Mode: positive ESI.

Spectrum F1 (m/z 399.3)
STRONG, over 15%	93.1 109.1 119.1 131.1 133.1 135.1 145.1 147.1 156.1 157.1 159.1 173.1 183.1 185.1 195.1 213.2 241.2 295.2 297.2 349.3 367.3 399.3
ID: Tentative composition C26H39O3+. tR 3.6 min.

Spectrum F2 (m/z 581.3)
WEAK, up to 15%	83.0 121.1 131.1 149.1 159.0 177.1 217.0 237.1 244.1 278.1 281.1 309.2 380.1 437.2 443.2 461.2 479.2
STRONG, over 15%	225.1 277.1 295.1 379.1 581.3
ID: Ion C27H42NaO12+, likely [M+Na]+ of C27H42O12; structure open. Class: Carboxylic acids and derivatives. tR 3.7 min.
Possible structures for C27H42O12 [M+Na]+ (probability): valeriotriate B, CC(=O)OCC1(O)C(O)CC2(O)C(COC(=O)C(OC(=O)CC(C)C)C(C)C)=COC(OC(=O)CC(C)C)C21: 0.39; something else: 0.61

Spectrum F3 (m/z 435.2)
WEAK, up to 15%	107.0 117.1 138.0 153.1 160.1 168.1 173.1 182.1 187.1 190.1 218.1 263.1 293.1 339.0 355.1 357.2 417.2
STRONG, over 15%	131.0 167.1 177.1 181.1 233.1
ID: [M+H]+ of C23H22N4O5; a weak lead is Tryptoquivaline Q, CC1(C)NC2N(C1=O)c1ccccc1C2(O)CC(C(=O)O)n1cnc2ccccc2c1=O or something close to it. A better scan would help confirm this. tR 2.5 min.
Possible structures for C23H22N4O5 [M+H]+ (probability): Tryptoquivaline Q, CC1(C)NC2N(C1=O)c1ccccc1C2(O)CC(C(=O)O)n1cnc2ccccc2c1=O: 0.46; something else: 0.54

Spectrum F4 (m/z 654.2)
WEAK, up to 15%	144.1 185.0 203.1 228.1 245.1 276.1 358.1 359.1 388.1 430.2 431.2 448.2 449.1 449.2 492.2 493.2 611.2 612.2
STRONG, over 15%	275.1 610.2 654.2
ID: [M+Na]+ of C27H37NO16; a weak lead is O=C(O)Cc1cn(C2OCC(OC3OC(CO)C(O)C(O)C3O)C(O)C2OC2OC(CO)C(O)C(O)C2O)c2ccccc12 or something close to it. tR 2.0 min.
Possible structures for C27H37NO16 [M+Na]+ (probability): O=C(O)Cc1cn(C2OCC(OC3OC(CO)C(O)C(O)C3O)C(O)C2OC2OC(CO)C(O)C(O)C2O)c2ccccc12: 0.69; something else: 0.31

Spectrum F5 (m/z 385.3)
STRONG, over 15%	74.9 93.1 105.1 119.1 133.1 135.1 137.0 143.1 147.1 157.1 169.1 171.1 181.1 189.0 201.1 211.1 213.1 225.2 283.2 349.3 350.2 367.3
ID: Tentative composition C25H37O3+. tR 3.3 min.

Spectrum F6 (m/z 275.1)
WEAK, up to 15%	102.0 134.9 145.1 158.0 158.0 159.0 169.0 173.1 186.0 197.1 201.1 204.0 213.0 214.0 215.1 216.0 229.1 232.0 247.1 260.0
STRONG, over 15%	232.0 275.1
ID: The ion is C14H11O6+. tR 2.4 min.

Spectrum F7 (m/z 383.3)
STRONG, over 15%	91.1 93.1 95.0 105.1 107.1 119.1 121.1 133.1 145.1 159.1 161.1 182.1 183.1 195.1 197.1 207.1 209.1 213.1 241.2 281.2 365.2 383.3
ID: Tentative composition C25H35O3+. tR 3.2 min.

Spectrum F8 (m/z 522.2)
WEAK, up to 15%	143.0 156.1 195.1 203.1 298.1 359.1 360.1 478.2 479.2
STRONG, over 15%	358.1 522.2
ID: [M+Na]+ of C22H29NO12; probably O=C(O)Cc1cn(C2OC(CO)C(O)C(O)C2OC2OC(CO)C(O)C(O)C2O)c2ccccc12 or a near isomer. Class: Nucleoside and nucleotide analogues. tR 2.0 min.
Possible structures for C22H29NO12 [M+Na]+ (probability): O=C(O)Cc1cn(C2OC(CO)C(O)C(O)C2OC2OC(CO)C(O)C(O)C2O)c2ccccc12: 0.19; something else: 0.81

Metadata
Mass spectrometer: Maxis II HD Bruker q-TOF
Run type: standard
Dataset: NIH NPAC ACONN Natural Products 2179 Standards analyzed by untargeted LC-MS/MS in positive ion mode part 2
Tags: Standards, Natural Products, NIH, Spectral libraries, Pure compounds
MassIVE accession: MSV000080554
